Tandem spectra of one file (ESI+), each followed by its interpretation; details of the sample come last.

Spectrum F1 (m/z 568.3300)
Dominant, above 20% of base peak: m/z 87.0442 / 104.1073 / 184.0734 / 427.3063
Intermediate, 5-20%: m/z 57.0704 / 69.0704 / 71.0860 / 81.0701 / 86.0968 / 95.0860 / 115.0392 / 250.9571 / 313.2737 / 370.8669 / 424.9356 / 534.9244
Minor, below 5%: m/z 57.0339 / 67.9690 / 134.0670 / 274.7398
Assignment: Tentative formulas, best first: C30H50NO7S+ 0.74. Assuming C30H50NO7S+: fragments: 427.3063 C24H43O6+, 313.2737 C19H37O3+, 115.0392 C5H7O3+, 104.1073 C5H14NO+, 95.0860 C7H11+, 87.0442 C4H7O2+, 86.0968 C5H12N+, 81.0701 C6H9+, 71.0860 C5H11+, 69.0704 C5H9+, 57.0704 C4H9+, 57.0339 C3H5O+. Eluted at 382 s.

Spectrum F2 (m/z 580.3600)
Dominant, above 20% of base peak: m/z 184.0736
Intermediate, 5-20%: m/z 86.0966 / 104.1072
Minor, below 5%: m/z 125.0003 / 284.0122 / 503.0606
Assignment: Likely formula C28H54NO9P ([M+H]+, ion C28H55NO9P+). Class: Glycerophospholipids. Confidence 0.92. Eluted at 383 s.
Peak assignments: 184.0736 C5H15NO4P+ | 104.1072 C5H14NO+ | 86.0966 C5H12N+

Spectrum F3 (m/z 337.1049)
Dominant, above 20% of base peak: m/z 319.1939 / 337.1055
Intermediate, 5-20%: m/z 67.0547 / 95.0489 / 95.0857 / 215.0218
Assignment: Best ion formula, uncertain: C18H18NaO5+. A better scan would help confirm this. Eluted at 387 s.

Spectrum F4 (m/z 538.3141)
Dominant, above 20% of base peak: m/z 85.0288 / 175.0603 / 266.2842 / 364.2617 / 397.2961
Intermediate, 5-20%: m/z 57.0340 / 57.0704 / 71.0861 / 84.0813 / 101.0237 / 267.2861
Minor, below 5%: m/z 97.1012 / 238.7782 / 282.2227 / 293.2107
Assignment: A weak lead: PE O-20:2;O2, C25H48NO9P, [M+H]+. Confidence 0.75. Eluted at 390 s.
Peak assignments: 397.2961 C23H41O5+ | 364.2617 C18H39NO4P+ | 293.2107 C18H29O3+ | 266.2842 C18H36N+ | 175.0603 C7H11O5+ | 101.0237 C4H5O3+ | 97.1012 C7H13+ | 85.0288 C4H5O2+ | 84.0813 C5H10N+ | 71.0861 C5H11+ | 57.0704 C4H9+ | 57.0340 C3H5O+

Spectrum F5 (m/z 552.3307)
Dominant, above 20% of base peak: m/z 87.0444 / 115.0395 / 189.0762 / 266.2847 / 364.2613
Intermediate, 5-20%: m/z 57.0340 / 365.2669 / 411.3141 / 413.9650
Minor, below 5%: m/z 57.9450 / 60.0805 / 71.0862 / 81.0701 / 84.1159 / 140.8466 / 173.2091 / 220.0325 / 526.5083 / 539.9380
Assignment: Best ion formula, uncertain: C26H51NO9P+. Confidence 0.58. Eluted at 391 s.
Peak assignments: 364.2613 C18H39NO4P+ | 266.2847 C18H36N+ | 189.0762 C8H13O5+ | 115.0395 C5H7O3+ | 87.0444 C4H7O2+ | 81.0701 C6H9+ | 71.0862 C5H11+ | 57.0340 C3H5O+

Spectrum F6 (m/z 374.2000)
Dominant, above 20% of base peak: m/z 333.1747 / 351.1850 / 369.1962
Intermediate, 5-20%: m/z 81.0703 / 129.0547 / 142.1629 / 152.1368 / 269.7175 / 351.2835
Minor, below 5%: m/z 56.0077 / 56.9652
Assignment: Low-mass fragments fit 129.0547 C6H9O3+, 81.0703 C6H9+. Eluted at 393 s.

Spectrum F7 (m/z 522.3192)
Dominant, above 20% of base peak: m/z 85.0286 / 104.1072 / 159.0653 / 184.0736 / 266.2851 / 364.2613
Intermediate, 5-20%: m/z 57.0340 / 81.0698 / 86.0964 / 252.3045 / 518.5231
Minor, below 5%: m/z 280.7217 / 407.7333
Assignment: A weak lead: PE O-20:2;O, C25H48NO8P, [M+H]+. Confidence 0.91. Eluted at 398 s.
Peak assignments: 364.2613 C18H39NO4P+ | 266.2851 C18H36N+ | 184.0736 C5H15NO4P+ | 159.0653 C7H11O4+ | 104.1072 C5H14NO+ | 86.0964 C5H12N+ | 85.0286 C4H5O2+ | 81.0698 C6H9+ | 57.0340 C3H5O+

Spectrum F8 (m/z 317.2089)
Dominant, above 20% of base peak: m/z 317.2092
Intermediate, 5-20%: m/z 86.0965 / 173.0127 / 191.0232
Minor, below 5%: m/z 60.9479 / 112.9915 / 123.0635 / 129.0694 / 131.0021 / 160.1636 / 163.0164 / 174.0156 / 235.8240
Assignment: Low-mass fragments fit 129.0694 C10H9+, 86.0965 C5H12N+. Commonly read as 86.0965 (leucine or isoleucine immonium), though other structures fit. Eluted at 398 s.

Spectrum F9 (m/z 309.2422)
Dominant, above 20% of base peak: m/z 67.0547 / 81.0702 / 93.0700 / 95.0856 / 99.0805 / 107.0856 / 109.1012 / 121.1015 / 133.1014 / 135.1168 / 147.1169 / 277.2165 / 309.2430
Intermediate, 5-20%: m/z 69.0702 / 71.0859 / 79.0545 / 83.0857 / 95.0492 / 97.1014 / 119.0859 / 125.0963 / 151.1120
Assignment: A weak lead: FA 18:3;O methyl ester, C19H32O3, [M+H]+. Confidence 0.63. Eluted at 402 s.
Peak assignments: 309.2430 precursor | 277.2165 C18H29O2+ | 151.1120 C10H15O+ | 147.1169 C11H15+ | 135.1168 C10H15+ | 133.1014 C10H13+ | 125.0963 C8H13O+ | 121.1015 C9H13+ | 119.0859 C9H11+ | 109.1012 C8H13+ | 107.0856 C8H11+ | 99.0805 C6H11O+ | 97.1014 C7H13+ | 95.0856 C7H11+ | 95.0492 C6H7O+ | 93.0700 C7H9+ | 83.0857 C6H11+ | 81.0702 C6H9+ | 79.0545 C6H7+ | 71.0859 C5H11+ | 69.0702 C5H9+ | 67.0547 C5H7+

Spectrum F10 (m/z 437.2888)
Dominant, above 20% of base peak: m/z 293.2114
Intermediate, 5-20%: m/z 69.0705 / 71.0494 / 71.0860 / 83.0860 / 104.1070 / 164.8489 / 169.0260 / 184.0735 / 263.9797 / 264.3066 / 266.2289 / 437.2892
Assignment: Low-mass fragments fit 104.1070 C5H14NO+, 83.0860 C6H11+, 71.0860 C5H11+, 71.0494 C4H7O+, 69.0705 C5H9+. Eluted at 411 s.

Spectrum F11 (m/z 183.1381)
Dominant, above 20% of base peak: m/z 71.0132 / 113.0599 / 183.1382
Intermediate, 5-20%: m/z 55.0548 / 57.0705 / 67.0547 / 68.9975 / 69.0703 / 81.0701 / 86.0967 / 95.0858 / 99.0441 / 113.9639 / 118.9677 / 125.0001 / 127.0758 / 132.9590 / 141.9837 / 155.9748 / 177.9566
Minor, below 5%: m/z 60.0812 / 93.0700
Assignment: Neutral losses: C4H8 to 127.0758. Low-mass fragments fit 127.0758 C7H11O2+, 113.0599 C6H9O2+, 99.0441 C5H7O2+, 95.0858 C7H11+, 93.0700 C7H9+, 81.0701 C6H9+, 71.0132 C3H3O2+, 69.0703 C5H9+, 67.0547 C5H7+, 60.0812 C3H10N+, 57.0705 C4H9+, 55.0548 C4H7+. Eluted at 411 s.

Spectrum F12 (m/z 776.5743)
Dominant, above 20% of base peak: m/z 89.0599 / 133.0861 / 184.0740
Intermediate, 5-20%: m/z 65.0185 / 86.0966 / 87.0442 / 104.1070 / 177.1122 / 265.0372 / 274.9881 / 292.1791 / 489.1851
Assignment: Low-mass fragments fit 133.0861 C6H13O3+, 104.1070 C5H14NO+, 89.0599 C4H9O2+, 87.0442 C4H7O2+, 86.0966 C5H12N+. Commonly read as 133.0861 (polyethylene glycol unit), 89.0599 (polyethylene glycol unit), though other structures fit. Eluted at 412 s.

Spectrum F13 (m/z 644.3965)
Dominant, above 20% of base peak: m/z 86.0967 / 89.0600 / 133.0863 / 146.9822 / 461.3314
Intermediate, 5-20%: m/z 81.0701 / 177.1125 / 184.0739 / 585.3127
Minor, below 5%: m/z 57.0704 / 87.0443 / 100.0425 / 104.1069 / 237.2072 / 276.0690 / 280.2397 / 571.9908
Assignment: Low-mass fragments fit 133.0863 C6H13O3+, 89.0600 C4H9O2+, 86.0967 C5H12N+, 81.0701 C6H9+. Commonly read as 133.0863 (polyethylene glycol unit), 89.0600 (polyethylene glycol unit), though other structures fit. Eluted at 412 s.

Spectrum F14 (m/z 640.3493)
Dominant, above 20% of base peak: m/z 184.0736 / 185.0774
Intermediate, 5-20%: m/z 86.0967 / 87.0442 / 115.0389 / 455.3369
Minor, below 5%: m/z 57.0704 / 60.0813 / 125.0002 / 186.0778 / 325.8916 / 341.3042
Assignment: Low-mass fragments fit 115.0389 C5H7O3+, 87.0442 C4H7O2+, 86.0967 C5H12N+. Eluted at 424 s.

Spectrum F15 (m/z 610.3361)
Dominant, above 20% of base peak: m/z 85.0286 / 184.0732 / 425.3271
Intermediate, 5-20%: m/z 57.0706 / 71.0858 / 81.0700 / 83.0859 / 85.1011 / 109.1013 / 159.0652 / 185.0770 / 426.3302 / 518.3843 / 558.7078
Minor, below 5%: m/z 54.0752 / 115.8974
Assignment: A weak lead: PS 22:1;O, C28H52NO11P, [M+H]+. Confidence 0.84. Eluted at 430 s.
Peak assignments: 425.3271 C25H45O5+ | 184.0732 C5H15NO4P+ | 159.0652 C7H11O4+ | 109.1013 C8H13+ | 85.1011 C6H13+ | 85.0286 C4H5O2+ | 83.0859 C6H11+ | 81.0700 C6H9+ | 71.0858 C5H11+ | 57.0706 C4H9+

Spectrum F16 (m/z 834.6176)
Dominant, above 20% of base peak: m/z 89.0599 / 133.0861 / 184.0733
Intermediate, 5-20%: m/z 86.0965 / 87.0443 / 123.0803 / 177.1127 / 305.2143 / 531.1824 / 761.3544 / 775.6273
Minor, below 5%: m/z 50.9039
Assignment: Low-mass fragments fit 133.0861 C6H13O3+, 89.0599 C4H9O2+, 87.0443 C4H7O2+, 86.0965 C5H12N+. Commonly read as 133.0861 (polyethylene glycol unit), 89.0599 (polyethylene glycol unit), though other structures fit. Eluted at 432 s.

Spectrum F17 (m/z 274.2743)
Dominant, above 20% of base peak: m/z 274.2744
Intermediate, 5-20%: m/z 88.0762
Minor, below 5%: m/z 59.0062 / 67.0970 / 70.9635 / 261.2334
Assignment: Composition C16H36NO2+; not identified further. Confidence 1.00. Eluted at 434 s.
Ranked candidates: Palmitic acid, CCCCCCCCCCCCCCCC(=O)O as [M+NH4]+ 0.30 | Lauryldiethanolamine, CCCCCCCCCCCCN(CCO)CCO as [M+H]+ 0.09 | none of these 0.61
Peak assignments: 274.2744 precursor | 88.0762 C4H10NO+

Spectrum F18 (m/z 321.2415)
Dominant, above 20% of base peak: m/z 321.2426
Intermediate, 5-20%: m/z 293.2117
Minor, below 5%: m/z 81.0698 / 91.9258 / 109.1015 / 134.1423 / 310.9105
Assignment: Best ion formula, uncertain: C20H33O3+. A better scan would help confirm this. Confidence 0.79. Eluted at 436 s.
Peak assignments: 321.2426 precursor | 293.2117 C18H29O3+ | 109.1015 C8H13+ | 81.0698 C6H9+

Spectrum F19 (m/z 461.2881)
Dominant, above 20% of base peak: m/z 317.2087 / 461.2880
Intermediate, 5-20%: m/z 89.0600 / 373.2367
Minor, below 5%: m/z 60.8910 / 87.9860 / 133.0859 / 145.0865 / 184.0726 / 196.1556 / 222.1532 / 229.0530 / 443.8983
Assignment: Best ion formula, uncertain: C25H42NaO6+. Eluted at 436 s.
Peak assignments: 461.2880 precursor | 317.2087 C18H30NaO3+ | 184.0726 C9H12O4+• | 145.0865 C7H13O3+

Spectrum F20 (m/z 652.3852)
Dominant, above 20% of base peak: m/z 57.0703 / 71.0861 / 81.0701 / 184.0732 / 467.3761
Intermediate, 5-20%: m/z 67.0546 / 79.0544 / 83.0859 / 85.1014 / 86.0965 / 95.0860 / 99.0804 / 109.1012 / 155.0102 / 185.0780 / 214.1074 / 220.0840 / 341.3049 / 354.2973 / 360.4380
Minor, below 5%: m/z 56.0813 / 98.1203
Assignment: A weak lead: PS 25:1;O, C31H58NO11P, [M+H]+. Confidence 0.85. Eluted at 454 s.
Peak assignments: 341.3049 C21H41O3+ | 214.1074 C10H16NO4+ | 184.0732 C5H15NO4P+ | 155.0102 C3H8O5P+ | 109.1012 C8H13+ | 99.0804 C6H11O+ | 95.0860 C7H11+ | 86.0965 C5H12N+ | 85.1014 C6H13+ | 83.0859 C6H11+ | 81.0701 C6H9+ | 79.0544 C6H7+ | 71.0861 C5H11+ | 67.0546 C5H7+ | 57.0703 C4H9+

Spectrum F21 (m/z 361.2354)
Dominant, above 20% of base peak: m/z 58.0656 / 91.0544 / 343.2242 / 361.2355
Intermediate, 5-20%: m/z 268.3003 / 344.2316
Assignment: Likely formula C20H34O4 ([M+Na]+, ion C20H34NaO4+). Confidence 0.75. Eluted at 457 s.
Peak assignments: 361.2355 precursor | 343.2242 C20H32NaO3+ | 91.0544 C7H7+

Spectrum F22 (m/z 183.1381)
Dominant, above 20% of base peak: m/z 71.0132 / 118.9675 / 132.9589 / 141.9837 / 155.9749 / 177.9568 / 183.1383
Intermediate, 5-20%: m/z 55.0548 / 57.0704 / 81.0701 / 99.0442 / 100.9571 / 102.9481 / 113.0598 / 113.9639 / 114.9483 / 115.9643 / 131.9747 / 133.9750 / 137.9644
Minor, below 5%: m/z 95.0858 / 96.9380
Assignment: Best ion formula, uncertain: C11H19O2+. The call may need more than this one scan. Much of the strong signal is not assigned to this ion. Eluted at 470 s.

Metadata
Source: Mus musculus
Instrument: Q Exactive
This injection: material: esophagus; extract: methanol-water (1:1); method: reverse phase C18, positive ESI, Q Exactive
Study: ABX 3D Mouse Plates 1-16
Accession: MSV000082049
